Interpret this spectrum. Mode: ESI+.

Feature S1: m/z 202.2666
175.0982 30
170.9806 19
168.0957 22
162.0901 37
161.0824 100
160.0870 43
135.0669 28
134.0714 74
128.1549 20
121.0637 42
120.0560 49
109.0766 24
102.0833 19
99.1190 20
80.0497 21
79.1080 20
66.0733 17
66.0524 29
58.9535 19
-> No confident formula. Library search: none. Elutes at 824 s. CE 55.

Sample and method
Source: Bacteroides fragilis
Acquired on: Thermo Q-Exactive HF
Strain: ATCC 25285
Time: 24 h
Treatment: 13C-labelled inulin tracer
Method: Fmoc-derivatization-LC-HRMS
Material: microbial cells
Data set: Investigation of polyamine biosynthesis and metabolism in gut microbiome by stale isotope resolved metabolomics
